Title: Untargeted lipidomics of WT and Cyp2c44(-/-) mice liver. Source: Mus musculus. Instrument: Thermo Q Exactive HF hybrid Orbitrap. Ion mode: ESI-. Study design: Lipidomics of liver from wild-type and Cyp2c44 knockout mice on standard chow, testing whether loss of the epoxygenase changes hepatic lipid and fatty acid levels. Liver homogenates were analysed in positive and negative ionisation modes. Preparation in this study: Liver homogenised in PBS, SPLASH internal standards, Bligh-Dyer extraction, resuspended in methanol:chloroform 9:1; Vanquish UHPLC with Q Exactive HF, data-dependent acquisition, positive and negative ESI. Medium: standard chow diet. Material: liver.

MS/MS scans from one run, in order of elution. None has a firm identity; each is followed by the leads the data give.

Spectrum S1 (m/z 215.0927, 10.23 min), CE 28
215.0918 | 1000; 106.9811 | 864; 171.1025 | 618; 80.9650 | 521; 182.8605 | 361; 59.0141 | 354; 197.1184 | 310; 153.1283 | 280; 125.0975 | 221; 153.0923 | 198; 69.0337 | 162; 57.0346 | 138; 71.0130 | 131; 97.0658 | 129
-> Composition C10H15O5-; not identified further. The spectrum may be mixed.

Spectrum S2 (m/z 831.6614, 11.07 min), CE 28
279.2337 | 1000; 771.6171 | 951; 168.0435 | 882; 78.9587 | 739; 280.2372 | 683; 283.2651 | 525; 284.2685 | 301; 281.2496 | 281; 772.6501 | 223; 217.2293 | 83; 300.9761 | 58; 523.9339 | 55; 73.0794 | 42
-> Tentatively the lipid SM 39:1;O2 (C44H89N2O6P, [M+CH3COO]-). Confidence 0.70. The spectrum may be mixed.
Fragment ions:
- 283.2651 C18H35O2-
- 281.2496 C18H33O2-
- 279.2337 C18H31O2-
- 217.2293 C12H29N2O-
- 168.0435 C4H11NO4P-
- 78.9587 O3P-

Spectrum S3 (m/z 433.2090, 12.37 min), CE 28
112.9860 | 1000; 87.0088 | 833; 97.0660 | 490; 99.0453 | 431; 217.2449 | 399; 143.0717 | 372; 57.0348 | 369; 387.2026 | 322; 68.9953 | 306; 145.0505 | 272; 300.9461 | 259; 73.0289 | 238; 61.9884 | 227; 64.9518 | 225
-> Composition C20H33O10-; not identified further. This scan alone may not settle the call. Confidence 0.91. The spectrum may be mixed.
Fragment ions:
- 387.2026 C19H31O8- (loss of CH2O2)
- 145.0505 C6H9O4-
- 143.0717 C7H11O3-
- 99.0453 C5H7O2-
- 97.0660 C6H9O-
- 87.0088 C3H3O3-
- 73.0289 C3H5O2-
- 57.0348 C3H5O-

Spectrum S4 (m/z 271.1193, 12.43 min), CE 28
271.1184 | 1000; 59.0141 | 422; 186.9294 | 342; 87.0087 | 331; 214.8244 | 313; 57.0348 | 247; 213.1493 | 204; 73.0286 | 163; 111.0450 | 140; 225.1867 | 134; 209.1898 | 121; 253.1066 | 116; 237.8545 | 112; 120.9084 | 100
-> Best ion formula, uncertain: C13H19O6-. The spectrum may be mixed.

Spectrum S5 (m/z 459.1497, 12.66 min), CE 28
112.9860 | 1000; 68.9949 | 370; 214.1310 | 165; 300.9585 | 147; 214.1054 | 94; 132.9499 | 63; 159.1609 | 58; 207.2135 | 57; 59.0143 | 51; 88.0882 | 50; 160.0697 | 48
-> Fragments with one fitting formula: 88.0882 C3H10N3-, 59.0143 C2H3O2-. The spectrum may be mixed.

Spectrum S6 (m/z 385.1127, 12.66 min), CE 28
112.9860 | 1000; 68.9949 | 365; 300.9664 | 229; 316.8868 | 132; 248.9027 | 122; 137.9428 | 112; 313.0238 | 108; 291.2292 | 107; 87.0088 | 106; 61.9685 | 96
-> Best ion formula, uncertain: C15H20F3O8-. Another ion of the same compound would help confirm this. The spectrum may be mixed.

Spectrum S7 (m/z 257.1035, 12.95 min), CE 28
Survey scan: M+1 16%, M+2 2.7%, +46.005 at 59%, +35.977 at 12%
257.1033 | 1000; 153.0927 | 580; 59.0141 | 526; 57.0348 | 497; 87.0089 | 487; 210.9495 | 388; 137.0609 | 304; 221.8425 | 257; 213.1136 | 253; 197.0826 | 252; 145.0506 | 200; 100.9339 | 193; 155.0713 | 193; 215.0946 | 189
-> Best ion formula, uncertain: C12H17O6-. Confidence 0.87.
Fragment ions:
- 257.1033 C12H17O6- (precursor)
- 213.1136 C11H17O4- (loss of CO2)
- 197.0826 C10H13O4- (loss of C2H4O2)
- 155.0713 C8H11O3-
- 153.0927 C9H13O2-
- 145.0506 C6H9O4-
- 137.0609 C8H9O2-
- 87.0089 C3H3O3-
- 59.0141 C2H3O2-
- 57.0348 C3H5O-

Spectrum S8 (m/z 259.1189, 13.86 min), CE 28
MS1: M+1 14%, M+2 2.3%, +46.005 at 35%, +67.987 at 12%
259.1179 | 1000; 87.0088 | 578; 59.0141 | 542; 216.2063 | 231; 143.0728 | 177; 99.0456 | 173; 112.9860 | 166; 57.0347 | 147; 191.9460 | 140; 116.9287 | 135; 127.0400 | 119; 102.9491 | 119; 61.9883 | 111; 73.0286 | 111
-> Composition C12H19O6-; not identified further. This scan alone may not settle the call. Confidence 0.97.
Fragment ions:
- 259.1179 C12H19O6- (precursor)
- 127.0400 C6H7O3-
- 99.0456 C5H7O2-
- 87.0088 C3H3O3-
- 59.0141 C2H3O2-
- 57.0347 C3H5O-

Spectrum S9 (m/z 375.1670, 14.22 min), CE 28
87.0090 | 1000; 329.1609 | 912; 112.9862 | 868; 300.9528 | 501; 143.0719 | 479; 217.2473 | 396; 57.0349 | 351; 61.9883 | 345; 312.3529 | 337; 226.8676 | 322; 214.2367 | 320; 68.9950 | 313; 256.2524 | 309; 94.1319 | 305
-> Best ion formula, uncertain: C17H27O9-. Much of the strong signal is not assigned to this ion. The spectrum may be mixed.
